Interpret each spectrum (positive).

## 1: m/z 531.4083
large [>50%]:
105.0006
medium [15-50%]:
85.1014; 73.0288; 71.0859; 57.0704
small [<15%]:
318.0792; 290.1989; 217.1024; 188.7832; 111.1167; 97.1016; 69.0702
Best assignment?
Likely CCCCCCCCCCCCOC(=O)CCSCCC(=O)OCCCCCCC(O)CCCCC or a close isomer (C30H58O5S, [M+H]+). It comes off at 579 s.
Structure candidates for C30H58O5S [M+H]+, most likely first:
- Didodecyl 3,3'-sulphinylbispropionate, CCCCCCCCCCCCOC(=O)CC[S+]([O-])CCC(=O)OCCCCCCCCCCCC: 0.30
- CCCCCCCCCCCCOC(=O)CCSCCC(=O)OCCCCCCC(O)CCCCC: 0.05
- CCCCCCCCCCCCOC(=O)CCSCC(O)C(=O)OCCCCCCCCCCCC: 0.04
- CC(C)CCCCCCCCCOC(=O)CC[S+]([O-])CCC(=O)OCCCCCCCCCC(C)C (in silico): 0.03
- CCCCCCCCCCCCOC(=O)CCSCCC(=O)OCCCCCCCCCCCCO (in silico): 0.03
- other: 0.55
Fragment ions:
- 111.1167 C8H15+
- 105.0006 C3H5O2S+
- 97.1016 C7H13+
- 85.1014 C6H13+
- 73.0288 C3H5O2+
- 71.0859 C5H11+
- 69.0702 C5H9+
- 57.0704 C4H9+

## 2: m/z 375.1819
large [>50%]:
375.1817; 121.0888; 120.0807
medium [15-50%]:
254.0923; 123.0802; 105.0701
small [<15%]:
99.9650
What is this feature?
Likely formula C22H22N4O2 ([M+H]+, ion C22H23N4O2+). It comes off at 580 s.
Structure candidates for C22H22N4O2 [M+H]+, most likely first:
- 4,6-bis[(2,4-dimethylphenyl)diazenyl]benzene-1,3-diol, Cc1ccc(N=Nc2cc(N=Nc3ccc(C)cc3C)c(O)cc2O)c(C)c1: 0.10
- Cc1ccc(NN=c2ccc(=O)c(=NNc3ccc(C)cc3C)c2=O)c(C)c1: 0.10
- other: 0.80
Fragment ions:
- 375.1817 C22H23N4O2+ (precursor)
- 254.0923 C14H12N3O2+
- 123.0802 C8H11O+
- 121.0888 C8H11N+•
- 120.0807 C8H10N+
- 105.0701 C8H9+

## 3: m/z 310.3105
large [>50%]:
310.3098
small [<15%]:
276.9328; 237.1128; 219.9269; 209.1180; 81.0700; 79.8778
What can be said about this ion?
Best ion formula, uncertain: C20H40NO+. May be an in-source fragment. It comes off at 599 s.

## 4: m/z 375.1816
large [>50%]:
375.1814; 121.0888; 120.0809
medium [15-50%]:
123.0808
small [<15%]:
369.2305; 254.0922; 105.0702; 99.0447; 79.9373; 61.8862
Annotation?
Likely formula C22H22N4O2 ([M+H]+, ion C22H23N4O2+). It comes off at 640 s.
Structure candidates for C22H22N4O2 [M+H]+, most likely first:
- 4,6-bis[(2,4-dimethylphenyl)diazenyl]benzene-1,3-diol, Cc1ccc(N=Nc2cc(N=Nc3ccc(C)cc3C)c(O)cc2O)c(C)c1: 0.10
- Cc1ccc(NN=c2ccc(=O)c(=NNc3ccc(C)cc3C)c2=O)c(C)c1: 0.10
- other: 0.80
Fragment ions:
- 375.1814 C22H23N4O2+ (precursor)
- 254.0922 C14H12N3O2+
- 123.0808 C8H11O+
- 121.0888 C8H11N+•
- 120.0809 C8H10N+
- 105.0702 C8H9+
- 99.0447 C5H7O2+

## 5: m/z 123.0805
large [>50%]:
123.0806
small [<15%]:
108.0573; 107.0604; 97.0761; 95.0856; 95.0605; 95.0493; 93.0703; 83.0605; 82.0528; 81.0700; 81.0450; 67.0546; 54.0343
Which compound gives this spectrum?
Ion formula C8H11O+; adduct and structure open. It comes off at 668 s.
Fragment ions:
- 123.0806 C8H11O+ (precursor)
- 108.0573 C7H8O+•
- 95.0856 C7H11+ loss of CO
- 95.0493 C6H7O+ loss of C2H4
- 93.0703 C7H9+ loss of CH2O
- 81.0700 C6H9+ loss of C2H2O
- 67.0546 C5H7+ loss of C3H4O

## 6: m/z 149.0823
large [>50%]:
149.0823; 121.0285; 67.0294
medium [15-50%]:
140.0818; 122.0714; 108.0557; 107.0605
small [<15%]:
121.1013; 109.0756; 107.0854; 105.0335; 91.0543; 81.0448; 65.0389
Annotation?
Likely formula C7H8N4 ([M+H]+, ion C7H9N4+). It comes off at 674 s.
Fragment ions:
- 149.0823 C7H9N4+ (precursor)
- 122.0714 C6H8N3+ loss of HCN
- 109.0756 C6H9N2+ loss of CN2
- 108.0557 C5H6N3+ loss of C2H3N
- 107.0605 C6H7N2+ loss of CH2N2
- 81.0448 C4H5N2+ loss of C3H4N2
- 67.0294 C3H3N2+ loss of C4H6N2
- 65.0389 C5H5+ loss of C2H4N4

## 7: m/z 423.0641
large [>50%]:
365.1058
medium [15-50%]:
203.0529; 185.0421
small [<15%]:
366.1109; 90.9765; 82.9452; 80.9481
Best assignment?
Likely metal adduct ion. It comes off at 708 s.

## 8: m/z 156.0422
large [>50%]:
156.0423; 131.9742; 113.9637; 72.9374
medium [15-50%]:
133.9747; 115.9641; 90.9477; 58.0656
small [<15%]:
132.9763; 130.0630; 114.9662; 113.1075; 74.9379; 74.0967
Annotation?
Likely inorganic or metal-containing ion. A better scan would help confirm this. It comes off at 711 s.

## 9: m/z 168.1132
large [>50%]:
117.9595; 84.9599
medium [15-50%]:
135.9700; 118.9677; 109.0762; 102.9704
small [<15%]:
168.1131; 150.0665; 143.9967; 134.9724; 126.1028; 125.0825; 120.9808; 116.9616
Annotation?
Best ion formula, uncertain: C8H14N3O+. Some main peaks are unassigned, so the spectrum may be mixed. It comes off at 711 s.

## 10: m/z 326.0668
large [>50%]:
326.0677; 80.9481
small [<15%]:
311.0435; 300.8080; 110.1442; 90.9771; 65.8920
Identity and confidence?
Likely inorganic or metal-containing ion. It comes off at 712 s.

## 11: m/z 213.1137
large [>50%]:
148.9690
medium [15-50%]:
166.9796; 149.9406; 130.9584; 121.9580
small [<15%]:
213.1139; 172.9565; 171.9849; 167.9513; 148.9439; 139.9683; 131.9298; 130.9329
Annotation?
Likely inorganic or metal-containing ion. It comes off at 712 s.

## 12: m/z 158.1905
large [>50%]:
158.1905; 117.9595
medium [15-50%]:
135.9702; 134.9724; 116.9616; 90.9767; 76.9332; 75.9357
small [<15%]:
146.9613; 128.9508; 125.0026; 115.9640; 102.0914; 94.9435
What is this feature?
Best ion formula, uncertain: C10H24N+. Some main peaks are unassigned, so the spectrum may be mixed. It comes off at 713 s.

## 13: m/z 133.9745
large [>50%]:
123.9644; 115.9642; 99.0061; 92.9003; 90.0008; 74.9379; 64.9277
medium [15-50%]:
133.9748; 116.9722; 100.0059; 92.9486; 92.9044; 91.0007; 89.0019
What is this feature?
Likely inorganic or metal-containing ion. It comes off at 719 s.

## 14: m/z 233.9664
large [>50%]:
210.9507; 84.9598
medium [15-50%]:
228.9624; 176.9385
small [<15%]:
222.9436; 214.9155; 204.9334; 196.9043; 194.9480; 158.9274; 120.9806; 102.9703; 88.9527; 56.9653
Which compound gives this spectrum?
Likely inorganic or metal-containing ion. It comes off at 726 s.

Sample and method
MS platform: Q Exactive
This injection: run type: standard; treatment: iron added
Project: Cheese culture extracts 20190516
Tags: cheese, bacteria, siderophore
